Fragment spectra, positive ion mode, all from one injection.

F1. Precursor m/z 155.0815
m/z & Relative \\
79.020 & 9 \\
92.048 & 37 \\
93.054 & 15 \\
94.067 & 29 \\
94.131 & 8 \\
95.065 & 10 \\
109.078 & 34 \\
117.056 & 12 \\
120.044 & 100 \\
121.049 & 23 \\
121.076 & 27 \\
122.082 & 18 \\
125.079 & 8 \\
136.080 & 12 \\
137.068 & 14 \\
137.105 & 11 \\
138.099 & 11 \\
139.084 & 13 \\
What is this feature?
The ion is C7H11N2O2+. Retention time: 0.9 min.

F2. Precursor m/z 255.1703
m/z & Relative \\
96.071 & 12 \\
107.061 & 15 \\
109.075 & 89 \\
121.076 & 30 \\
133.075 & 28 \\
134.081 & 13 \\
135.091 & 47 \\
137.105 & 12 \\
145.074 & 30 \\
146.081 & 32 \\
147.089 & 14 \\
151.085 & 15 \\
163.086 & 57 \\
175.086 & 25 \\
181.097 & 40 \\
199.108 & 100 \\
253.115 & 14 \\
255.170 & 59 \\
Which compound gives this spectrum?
Precursor loses C4H8 to 199.108. Small ions: 146.081 C6H12NO3+, 135.091 C8H11N2+, 134.081 C5H12NO3+, 109.075 C6H9N2+. Ranked ion formulas (unconfirmed): C13H23N2O3+ (score 0.35, explains 67%). Retention time: 0.8 min.

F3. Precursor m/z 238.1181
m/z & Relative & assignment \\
93.054 & 18 & C3H9O3+ (loss of C8H7N3) \\
121.076 & 41 & C7H9N2+ (loss of C4H7NO3) \\
121.094 & 21 &  \\
122.064 & 20 &  \\
133.077 & 19 & C8H9N2+ (loss of C3H7NO3) \\
135.096 & 17 &  \\
136.075 & 28 & C8H10NO+ (loss of C3H6N2O2) \\
147.090 & 43 & C9H11N2+ (loss of C2H5NO3) \\
149.107 & 37 & C9H13N2+ (loss of C2H3NO3) \\
163.086 & 22 & C9H11N2O+ (loss of C2H5NO2) \\
164.072 & 19 &  \\
167.120 & 22 &  \\
175.087 & 100 & C10H11N2O+ (loss of CH5NO2) \\
176.095 & 88 & C10H12N2O+• \\
193.061 & 20 & C9H9N2O3+ (loss of C2H7N) \\
194.091 & 24 &  \\
222.092 & 17 &  \\
238.121 & 19 & C11H16N3O3+ (precursor) \\
Identity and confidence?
Best ion formula, uncertain: C11H16N3O3+. Confidence 0.54. Retention time: 1.2 min.

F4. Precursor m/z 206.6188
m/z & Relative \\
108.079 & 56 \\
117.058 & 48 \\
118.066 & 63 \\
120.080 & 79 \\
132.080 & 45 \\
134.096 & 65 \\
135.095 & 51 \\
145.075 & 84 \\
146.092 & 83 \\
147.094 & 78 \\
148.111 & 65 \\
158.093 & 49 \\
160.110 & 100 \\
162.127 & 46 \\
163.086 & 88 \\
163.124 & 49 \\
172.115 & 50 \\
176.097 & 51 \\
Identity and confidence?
No annotation. Retention time: 0.8 min.

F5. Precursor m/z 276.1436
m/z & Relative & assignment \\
87.029 & 15 &  \\
97.028 & 24 & C5H5O2+ (loss of C7H17NO4) \\
112.037 & 17 &  \\
114.053 & 17 &  \\
128.107 & 25 & C7H14NO+ (loss of C5H8O5) \\
130.049 & 37 & C5H8NO3+ (loss of C7H14O3) \\
130.080 & 15 &  \\
136.076 & 17 & C8H10NO+ (loss of C4H12O5) \\
145.074 & 21 &  \\
147.094 & 18 &  \\
149.108 & 30 &  \\
161.068 & 15 &  \\
163.086 & 18 &  \\
164.108 & 16 & C10H14NO+ (loss of C2H8O5) \\
189.102 & 17 &  \\
212.127 & 31 & C11H18NO3+ (loss of CH2O2 + H2O) \\
230.137 & 100 & C11H20NO4+ (loss of CH2O2) \\
258.133 & 25 & C12H20NO5+ (loss of H2O) \\
Best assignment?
The ion is C12H22NO6+. This scan alone may not settle the call. Confidence 0.92. Retention time: 0.7 min.

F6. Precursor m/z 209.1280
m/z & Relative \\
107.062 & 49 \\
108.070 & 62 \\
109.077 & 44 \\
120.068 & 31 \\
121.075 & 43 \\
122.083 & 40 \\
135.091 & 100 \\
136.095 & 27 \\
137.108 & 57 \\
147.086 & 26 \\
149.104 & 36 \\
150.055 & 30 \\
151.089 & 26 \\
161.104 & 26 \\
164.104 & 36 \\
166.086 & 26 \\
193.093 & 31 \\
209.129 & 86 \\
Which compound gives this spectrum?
Best ion formula, uncertain: C11H17N2O2+. Retention time: 0.9 min.

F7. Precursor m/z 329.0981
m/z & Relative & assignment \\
132.044 & 9 & C8H6NO+ (loss of C5H11NO7) \\
134.060 & 10 & C8H8NO+ (loss of C5H9NO7) \\
161.069 & 9 &  \\
162.054 & 14 & C9H8NO2+ (loss of C4H9NO6) \\
166.050 & 10 & C8H8NO3+ (loss of C5H9NO5) \\
178.050 & 10 & C9H8NO3+ (loss of C4H9NO5) \\
180.065 & 23 & C9H10NO3+ (loss of C4H7NO5) \\
188.035 & 10 & C10H6NO3+ (loss of C3H11NO5) \\
196.060 & 17 & C9H10NO4+ (loss of C4H7NO4) \\
208.060 & 26 & C10H10NO4+ (loss of C3H7NO4) \\
224.055 & 100 & C10H10NO5+ (loss of C3H7NO3) \\
226.071 & 18 & C10H12NO5+ (loss of C3H5NO3) \\
248.055 & 14 & C12H10NO5+ (loss of CH7NO3) \\
251.067 & 19 & C11H11N2O5+ (loss of C2H6O3) \\
252.050 & 69 & C11H10NO6+ (loss of C2H7NO2) \\
266.066 & 23 & C12H12NO6+ (loss of CH5NO2) \\
276.049 & 39 & C13H10NO6+ (loss of 2 H2O + NH3) \\
294.061 & 22 & C13H12NO7+ (loss of H2O + NH3) \\
Best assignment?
Likely formula C13H16N2O8 ([M+H]+, ion C13H17N2O8+). Confidence 0.86. Retention time: 1.1 min.

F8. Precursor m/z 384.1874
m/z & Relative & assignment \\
130.049 & 59 & C5H8NO3+ \\
136.077 & 22 & C8H10NO+ \\
191.119 & 25 & C11H15N2O+ (loss of C5H11N3O5) \\
200.103 & 26 & C8H14N3O3+ (loss of C8H12N2O3) \\
220.096 & 38 & C12H14NO3+ (loss of C4H12N4O3) \\
230.085 & 32 &  \\
248.091 & 53 & C13H14NO4+ (loss of C3H12N4O2) \\
260.101 & 28 & C13H14N3O3+ (loss of C3H12N2O3) \\
265.119 & 81 & C13H17N2O4+ (loss of C3H9N3O2) \\
281.152 & 36 &  \\
282.149 & 26 &  \\
290.113 & 22 & C14H16N3O4+ (loss of C2H10N2O2) \\
307.137 & 36 &  \\
324.164 & 100 & C14H22N5O4+ (loss of C2H4O2) \\
325.143 & 53 &  \\
367.158 & 25 & C16H23N4O6+ (loss of NH3) \\
382.161 & 21 &  \\
384.189 & 73 & C16H26N5O6+ (precursor) \\
Identity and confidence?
Likely formula C16H25N5O6 ([M+H]+, ion C16H26N5O6+). Confidence 0.83. Retention time: 0.9 min.

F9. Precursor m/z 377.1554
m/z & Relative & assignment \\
134.060 & 34 & C8H8NO+ \\
136.076 & 31 & C8H10NO+ \\
146.063 & 37 &  \\
148.074 & 47 & C9H10NO+ \\
206.080 & 25 & C11H12NO3+ (loss of C4H13NO6) \\
214.096 & 23 & C9H14N2O4+• \\
224.092 & 63 & C11H14NO4+ (loss of C4H11NO5) \\
242.093 & 23 &  \\
268.079 & 42 &  \\
278.102 & 32 & C14H16NO5+ (loss of CH9NO4) \\
280.117 & 26 & C14H18NO5+ (loss of CH7NO4) \\
282.099 & 51 & C13H16NO6+ (loss of C2H9NO3) \\
285.108 & 27 & C12H17N2O6+ (loss of C3H8O3) \\
286.095 & 57 & C15H14N2O4+• \\
306.097 & 52 & C15H16NO6+ (loss of H9NO3) \\
324.108 & 100 & C15H18NO7+ (loss of 2 H2O + NH3) \\
342.120 & 49 & C15H20NO8+ (loss of H2O + NH3) \\
375.173 & 53 &  \\
What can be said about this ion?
Likely formula C15H24N2O9 ([M+H]+, ion C15H25N2O9+). Confidence 0.82. Retention time: 1.1 min.

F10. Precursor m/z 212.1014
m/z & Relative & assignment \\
106.065 & 28 & C7H8N+ (loss of C2H6N2O3) \\
107.064 & 9 &  \\
108.064 & 10 & C3H10NO3+ (loss of C6H4N2) \\
121.078 & 14 &  \\
130.061 & 8 & C4H8N3O2+ (loss of C5H6O) \\
131.059 & 19 & C8H7N2+ (loss of CH7NO3) \\
133.076 & 100 & C8H9N2+ (loss of CH5NO3) \\
134.081 & 12 &  \\
136.102 & 9 &  \\
138.102 & 29 & C7H12N3+ (loss of C2H2O3) \\
147.090 & 9 &  \\
148.076 & 7 &  \\
151.089 & 10 &  \\
166.097 & 49 & C8H12N3O+ (loss of CH2O2) \\
167.102 & 7 &  \\
175.085 & 15 &  \\
184.104 & 11 &  \\
212.103 & 14 & C9H14N3O3+ (precursor) \\
What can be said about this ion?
Best ion formula, uncertain: C9H14N3O3+. This scan alone may not settle the call. Confidence 0.54. Retention time: 1.0 min.

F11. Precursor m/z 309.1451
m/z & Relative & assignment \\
108.080 & 12 & C7H10N+ \\
136.992 & 10 &  \\
145.052 & 11 & C9H7NO+• \\
145.075 & 14 & C9H9N2+ (loss of C6H12O5) \\
146.083 & 12 & C9H10N2+• \\
155.002 & 10 &  \\
159.088 & 11 &  \\
162.078 & 37 & C9H10N2O+• \\
163.085 & 28 & C9H11N2O+ (loss of C6H10O4) \\
164.985 & 9 &  \\
177.107 & 12 &  \\
182.996 & 11 &  \\
189.101 & 12 & C11H13N2O+ (loss of C4H8O4) \\
193.060 & 13 & C9H9N2O3+ (loss of C6H12O2) \\
201.008 & 11 &  \\
219.113 & 100 & C12H15N2O2+ (loss of C3H6O3) \\
220.117 & 23 &  \\
309.145 & 90 & C15H21N2O5+ (precursor) \\
What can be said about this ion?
Best ion formula, uncertain: C15H21N2O5+. Confidence 0.54. Retention time: 1.0 min.
Ranked candidates for C15H20N2O5 [M+H]+: COc1nc2cc(C)c(C)cc2n1C1OC(CO)C(O)C1O (0.13) | something else (0.87)

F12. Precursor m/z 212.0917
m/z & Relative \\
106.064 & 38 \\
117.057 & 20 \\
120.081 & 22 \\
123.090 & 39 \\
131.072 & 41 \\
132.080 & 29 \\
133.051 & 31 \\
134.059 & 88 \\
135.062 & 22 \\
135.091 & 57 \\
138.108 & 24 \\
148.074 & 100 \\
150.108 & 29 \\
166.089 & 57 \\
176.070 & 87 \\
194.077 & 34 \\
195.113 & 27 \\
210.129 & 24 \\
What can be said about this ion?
Likely formula C10H13NO4 ([M+H]+, ion C10H14NO4+). Retention time: 1.2 min.

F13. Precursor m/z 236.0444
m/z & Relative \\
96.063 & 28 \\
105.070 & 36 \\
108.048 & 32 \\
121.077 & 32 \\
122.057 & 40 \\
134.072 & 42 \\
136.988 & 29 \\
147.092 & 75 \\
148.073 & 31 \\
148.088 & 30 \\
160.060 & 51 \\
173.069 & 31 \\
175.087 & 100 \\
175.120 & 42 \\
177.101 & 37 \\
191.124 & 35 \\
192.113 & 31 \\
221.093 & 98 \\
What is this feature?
Not annotated. Retention time: 1.0 min.

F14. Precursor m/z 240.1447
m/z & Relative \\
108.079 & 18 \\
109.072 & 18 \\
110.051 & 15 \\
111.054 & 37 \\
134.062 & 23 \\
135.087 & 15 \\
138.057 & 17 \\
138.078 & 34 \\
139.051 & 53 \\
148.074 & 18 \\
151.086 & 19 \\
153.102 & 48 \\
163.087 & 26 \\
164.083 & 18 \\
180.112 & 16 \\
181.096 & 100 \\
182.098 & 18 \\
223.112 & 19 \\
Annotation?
Unassigned. Retention time: 1.1 min.

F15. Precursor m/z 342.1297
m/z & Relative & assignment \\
130.050 & 100 & C5H8NO3+ \\
148.075 & 11 & C9H10NO+ (loss of C5H10N2O6) \\
160.039 & 21 & C9H6NO2+ (loss of C5H14N2O5) \\
176.070 & 15 & C10H10NO2+ (loss of C4H10N2O5) \\
178.053 & 10 &  \\
192.065 & 30 & C10H10NO3+ (loss of C4H10N2O4) \\
202.051 & 15 &  \\
204.063 & 16 &  \\
218.082 & 14 & C12H12NO3+ (loss of C2H8N2O4) \\
219.076 & 10 & C11H11N2O3+ (loss of C3H9NO4) \\
220.060 & 34 & C11H10NO4+ (loss of C3H10N2O3) \\
222.075 & 13 & C11H12NO4+ (loss of C3H8N2O3) \\
237.086 & 53 & C11H13N2O4+ (loss of C3H7NO3) \\
247.070 & 10 & C12H11N2O4+ (loss of C2H9NO3) \\
248.056 & 26 & C12H10NO5+ (loss of C2H10N2O2) \\
265.083 & 34 & C12H13N2O5+ (loss of C2H7NO2) \\
289.083 & 10 & C14H13N2O5+ (loss of 2 H2O + NH3) \\
290.065 & 24 &  \\
What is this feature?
Likely formula C14H16N2O7 ([M+NH4]+, ion C14H20N3O7+). Confidence 0.87. Retention time: 0.8 min.

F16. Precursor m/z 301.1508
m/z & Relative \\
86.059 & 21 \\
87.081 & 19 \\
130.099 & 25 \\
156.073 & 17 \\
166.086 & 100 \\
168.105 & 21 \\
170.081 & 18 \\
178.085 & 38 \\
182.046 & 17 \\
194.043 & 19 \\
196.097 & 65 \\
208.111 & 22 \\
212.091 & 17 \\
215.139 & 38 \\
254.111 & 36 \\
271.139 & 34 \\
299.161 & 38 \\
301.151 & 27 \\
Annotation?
Precursor loses CH2O to 271.139. Small ions: 87.081 C5H11O+. Retention time: 1.1 min.

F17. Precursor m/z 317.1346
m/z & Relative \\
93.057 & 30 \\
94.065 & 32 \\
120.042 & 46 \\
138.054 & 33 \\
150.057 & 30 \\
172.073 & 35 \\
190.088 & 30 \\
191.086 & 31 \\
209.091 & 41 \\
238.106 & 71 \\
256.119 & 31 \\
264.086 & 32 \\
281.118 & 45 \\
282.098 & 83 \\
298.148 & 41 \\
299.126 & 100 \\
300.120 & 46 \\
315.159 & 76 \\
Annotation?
Precursor loses H2O to 299.126, H2O + NH3 to 282.098. Small ions: 94.065 C6H8N+. Retention time: 1.0 min.

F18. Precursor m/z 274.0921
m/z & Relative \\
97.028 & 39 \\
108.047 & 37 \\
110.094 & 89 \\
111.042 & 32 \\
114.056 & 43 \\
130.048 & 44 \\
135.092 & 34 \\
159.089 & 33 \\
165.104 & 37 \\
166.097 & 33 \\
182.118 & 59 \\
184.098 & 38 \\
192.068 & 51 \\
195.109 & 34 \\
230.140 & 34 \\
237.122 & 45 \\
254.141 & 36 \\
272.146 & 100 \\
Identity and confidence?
The ion is C11H16NO7+. This scan alone may not settle the call. Some main peaks are unassigned, so the spectrum may be mixed. Retention time: 1.0 min.

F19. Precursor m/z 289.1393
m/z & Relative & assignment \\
123.056 & 35 & C6H7N2O+ (loss of C6H14O5) \\
125.108 & 35 & C7H13N2+ (loss of C5H8O6) \\
137.070 & 50 & C7H9N2O+ (loss of C5H12O5) \\
147.091 & 32 & C9H11N2+ (loss of C3H10O6) \\
149.070 & 65 & C8H9N2O+ (loss of C4H12O5) \\
151.086 & 26 & C8H11N2O+ (loss of C4H10O5) \\
163.087 & 32 & C9H11N2O+ (loss of C3H10O5) \\
165.102 & 27 & C9H13N2O+ (loss of C3H8O5) \\
175.087 & 45 & C10H11N2O+ (loss of C2H10O5) \\
181.098 & 25 & C9H13N2O2+ (loss of C3H8O4) \\
193.097 & 100 & C10H13N2O2+ (loss of C2H8O4) \\
207.111 & 25 & C11H15N2O2+ (loss of CH6O4) \\
211.107 & 84 & C10H15N2O3+ (loss of C2H6O3) \\
212.109 & 27 &  \\
235.108 & 30 & C12H15N2O3+ (loss of 3 H2O) \\
253.119 & 24 & C12H17N2O4+ (loss of 2 H2O) \\
271.130 & 35 & C12H19N2O5+ (loss of H2O) \\
287.158 & 30 &  \\
Annotation?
[M+H]+ of C12H20N2O6; a weak lead is 1-[5-(3,4-dihydroxybutyl)pyrazin-2-yl]butane-1,2,3,4-tetrol, OCC(O)CCc1cnc(C(O)C(O)C(O)CO)cn1 or something close to it. Confidence 0.50. Retention time: 0.7 min.

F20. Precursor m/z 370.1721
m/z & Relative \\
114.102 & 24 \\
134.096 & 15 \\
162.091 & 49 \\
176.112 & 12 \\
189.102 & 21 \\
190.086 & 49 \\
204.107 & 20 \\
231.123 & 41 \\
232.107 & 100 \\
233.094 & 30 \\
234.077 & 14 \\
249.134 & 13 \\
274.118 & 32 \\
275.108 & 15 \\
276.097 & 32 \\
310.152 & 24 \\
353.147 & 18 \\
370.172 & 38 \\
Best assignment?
Precursor loses NH3 to 353.147, C2H4O2 to 310.152. Small ions: 134.096 C9H12N+. Retention time: 0.9 min.

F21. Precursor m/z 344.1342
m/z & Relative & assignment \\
107.049 & 24 & C7H7O+ \\
119.049 & 19 & C8H7O+ \\
123.043 & 65 & C7H7O2+ \\
136.075 & 56 & C8H10NO+ \\
147.044 & 28 & C9H7O2+ (loss of C6H15NO6) \\
148.074 & 81 & C9H10NO+ (loss of C6H12O7) \\
160.076 & 17 & C10H10NO+ (loss of C5H12O7) \\
161.068 & 14 &  \\
165.054 & 55 & C9H9O3+ (loss of C6H13NO5) \\
178.085 & 22 &  \\
182.082 & 20 & C9H12NO3+ (loss of C6H10O5) \\
194.080 & 25 & C10H12NO3+ (loss of C5H10O5) \\
218.081 & 20 & C12H12NO3+ (loss of C3H10O5) \\
262.107 & 16 & C14H16NO4+ (loss of CH6O4) \\
280.117 & 100 & C14H18NO5+ (loss of CH2O2 + H2O) \\
281.120 & 20 &  \\
308.112 & 53 & C15H18NO6+ (loss of 2 H2O) \\
326.122 & 35 & C15H20NO7+ (loss of H2O) \\
Identity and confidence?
[M+H]+ of C15H21NO8; probably N-Fructosyl tyrosine, O=C(O)C(Cc1ccc(O)cc1)NCC1(O)OC(CO)C(O)C1O or a near isomer. Likely class: Carboxylic acids and derivatives. Confidence 0.79. Retention time: 0.7 min.
Ranked candidates for C15H21NO8 [M+H]+: N-(1-deoxy-fructopyranos-1-yl)-tyrosine betaine, O=C(O)C(Cc1ccc(O)cc1)NCC1(O)OCC(O)C(O)C1O (0.16) | N-Fructosyl tyrosine, O=C(O)C(Cc1ccc(O)cc1)NCC1(O)OC(CO)C(O)C1O (0.16) | O=C(O)C(Cc1ccc(O)cc1)NCC(=O)C(O)C(O)C(O)CO (0.04) | something else (0.64)

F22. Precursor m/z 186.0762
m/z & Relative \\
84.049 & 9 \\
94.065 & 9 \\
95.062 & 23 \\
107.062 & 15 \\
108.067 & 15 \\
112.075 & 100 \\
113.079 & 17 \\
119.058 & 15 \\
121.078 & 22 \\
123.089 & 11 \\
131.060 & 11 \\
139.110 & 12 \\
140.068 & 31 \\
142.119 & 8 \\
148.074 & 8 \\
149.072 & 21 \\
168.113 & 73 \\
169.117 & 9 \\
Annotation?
Likely formula C8H11NO4 ([M+H]+, ion C8H12NO4+). Some main peaks are unassigned, so the spectrum may be mixed. Retention time: 0.9 min.

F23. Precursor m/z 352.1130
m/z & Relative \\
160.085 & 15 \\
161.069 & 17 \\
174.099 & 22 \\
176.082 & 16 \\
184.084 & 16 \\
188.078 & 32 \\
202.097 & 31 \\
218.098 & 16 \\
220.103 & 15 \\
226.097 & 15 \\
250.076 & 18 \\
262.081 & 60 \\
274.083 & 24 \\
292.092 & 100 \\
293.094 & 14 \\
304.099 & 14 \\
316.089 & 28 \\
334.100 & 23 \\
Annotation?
Precursor loses C2H4O2 to 292.092. Ranked ion formulas (unconfirmed): C16H19FN3O3S+ (score 0.84, explains 96%). Top candidate: [M+H]+ of C16H18FN3O3S. Assuming C16H19FN3O3S+: fragment formulas: 334.100 C16H17FN3O2S+, 316.089 C16H15FN3OS+, 304.099 C16H18NO3S+, 292.092 C14H15FN3OS+, 262.081 C13H13FN3S+, 250.076 C15H9FN3+, 226.097 C13H12N3O+. Retention time: 0.9 min.

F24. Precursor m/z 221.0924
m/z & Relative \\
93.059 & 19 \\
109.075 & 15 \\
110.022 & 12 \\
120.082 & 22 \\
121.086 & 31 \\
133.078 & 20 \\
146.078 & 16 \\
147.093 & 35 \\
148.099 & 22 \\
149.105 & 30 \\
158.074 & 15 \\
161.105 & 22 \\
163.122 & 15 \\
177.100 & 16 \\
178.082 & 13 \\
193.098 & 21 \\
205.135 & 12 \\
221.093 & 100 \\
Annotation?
Likely formula C11H12N2O3 ([M+H]+, ion C11H13N2O3+). Retention time: 0.8 min.

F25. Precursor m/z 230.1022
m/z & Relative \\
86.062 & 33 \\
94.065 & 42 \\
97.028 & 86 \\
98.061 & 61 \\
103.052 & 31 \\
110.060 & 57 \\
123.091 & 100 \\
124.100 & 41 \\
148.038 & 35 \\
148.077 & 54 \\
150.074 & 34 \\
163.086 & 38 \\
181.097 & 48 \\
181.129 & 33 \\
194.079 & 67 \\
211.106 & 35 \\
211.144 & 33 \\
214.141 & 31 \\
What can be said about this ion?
Best ion formula, uncertain: C10H16NO5+. Some main peaks are unassigned, so the spectrum may be mixed. Retention time: 0.7 min.

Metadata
Species: Solanum tuberosum
MS platform: maXis Impact
Preparation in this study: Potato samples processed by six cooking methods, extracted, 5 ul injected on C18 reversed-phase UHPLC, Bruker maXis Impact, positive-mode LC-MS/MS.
Sample: method: C18 reversed-phase, positive polarity, maXis Impact; flesh color: Purple; treatment: Chips; strain: All Blue; material: potato tuber
Study: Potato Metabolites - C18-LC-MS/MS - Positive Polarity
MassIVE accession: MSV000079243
